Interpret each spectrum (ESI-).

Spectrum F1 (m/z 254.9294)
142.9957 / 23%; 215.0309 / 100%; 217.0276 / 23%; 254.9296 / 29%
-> Reads as inorganic or metal-containing ion. This scan alone may not settle the call. Confidence 0.78.

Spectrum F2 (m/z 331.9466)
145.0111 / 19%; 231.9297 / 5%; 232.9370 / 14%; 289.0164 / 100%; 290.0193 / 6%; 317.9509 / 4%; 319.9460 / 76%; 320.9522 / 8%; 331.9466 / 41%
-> Reads as inorganic or metal-containing ion. This scan alone may not settle the call. Confidence 0.78.

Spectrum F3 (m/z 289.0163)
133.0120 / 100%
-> Best ion formula, uncertain: C10H9O10-. Confidence 0.56.
Peaks:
  133.0120 C4H5O5-
Ranked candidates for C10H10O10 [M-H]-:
  O=CCC1(O)CC(=O)OC(C(=O)O)CC(=O)OOC1=O, p=10%
  1,4,7,10,13-pentaoxacyclopentadecane-2,5,8,11,14-pentone, O=C1COC(=O)COC(=O)COC(=O)COC(=O)CO1, p=4%
  not listed, p=86%

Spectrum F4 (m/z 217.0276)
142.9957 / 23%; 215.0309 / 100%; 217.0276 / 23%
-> Reads as inorganic or metal-containing ion. This scan alone may not settle the call. Confidence 0.78.

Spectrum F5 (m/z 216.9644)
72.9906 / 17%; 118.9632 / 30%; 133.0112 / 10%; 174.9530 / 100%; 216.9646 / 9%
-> Reads as inorganic or metal-containing ion. Confidence 0.80. CE 30.

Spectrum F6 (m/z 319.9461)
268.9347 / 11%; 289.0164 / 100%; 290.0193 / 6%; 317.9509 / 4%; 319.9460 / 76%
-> Reads as inorganic or metal-containing ion. This scan alone may not settle the call. Confidence 0.78.

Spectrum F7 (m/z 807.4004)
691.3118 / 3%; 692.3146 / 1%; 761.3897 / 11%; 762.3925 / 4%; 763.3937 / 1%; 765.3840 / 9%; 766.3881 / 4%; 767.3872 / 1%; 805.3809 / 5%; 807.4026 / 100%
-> Neutral losses: C2H2O to 765.3840, CH2O2 to 761.3897. Formula: undetermined. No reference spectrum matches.

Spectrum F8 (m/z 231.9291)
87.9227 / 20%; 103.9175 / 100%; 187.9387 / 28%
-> Reads as inorganic or metal-containing ion. Confidence 0.80. CE 30.

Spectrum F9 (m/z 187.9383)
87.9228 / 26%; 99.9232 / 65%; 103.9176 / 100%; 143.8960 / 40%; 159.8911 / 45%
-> Reads as inorganic or metal-containing ion. Confidence 0.80. CE 30.

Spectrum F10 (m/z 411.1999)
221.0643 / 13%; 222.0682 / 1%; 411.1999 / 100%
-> Best ion formula, uncertain: C21H31O8-. This ion alone may not settle the call. Confidence 0.87.
Peaks:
  411.1999 C21H31O8- precursor
  221.0643 C8H13O7-

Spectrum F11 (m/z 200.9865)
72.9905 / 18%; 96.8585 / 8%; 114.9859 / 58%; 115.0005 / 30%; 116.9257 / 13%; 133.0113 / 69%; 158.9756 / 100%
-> Neutral losses: C2H2O to 158.9756, C3H2O3 to 114.9859. Formula: undetermined. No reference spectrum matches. CE 30.

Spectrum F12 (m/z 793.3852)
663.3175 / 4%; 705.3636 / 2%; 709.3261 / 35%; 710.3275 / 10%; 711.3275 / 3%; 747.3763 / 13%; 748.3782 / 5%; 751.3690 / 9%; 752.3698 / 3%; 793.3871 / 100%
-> Neutral losses: C2H2O to 751.3690, CH2O2 to 747.3763. Formula: undetermined. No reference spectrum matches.

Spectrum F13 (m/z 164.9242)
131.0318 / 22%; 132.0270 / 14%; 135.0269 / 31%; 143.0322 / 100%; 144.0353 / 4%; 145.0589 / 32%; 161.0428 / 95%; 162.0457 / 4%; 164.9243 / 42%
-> Reads as inorganic or metal-containing ion. This scan alone may not settle the call. Confidence 0.72.

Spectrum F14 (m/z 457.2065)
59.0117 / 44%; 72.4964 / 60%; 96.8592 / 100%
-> The ion is C22H33O10-. This scan alone may not settle the call. Much of the strong signal is not assigned to this ion. CE 30.

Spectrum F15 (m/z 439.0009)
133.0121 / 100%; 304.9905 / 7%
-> Reads as inorganic or metal-containing ion. This scan alone may not settle the call. Confidence 0.78.

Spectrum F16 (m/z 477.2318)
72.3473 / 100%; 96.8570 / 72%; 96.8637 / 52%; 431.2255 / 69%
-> Best ion formula, uncertain: C22H37O11-. Much of the strong signal is not assigned to this ion. CE 30.
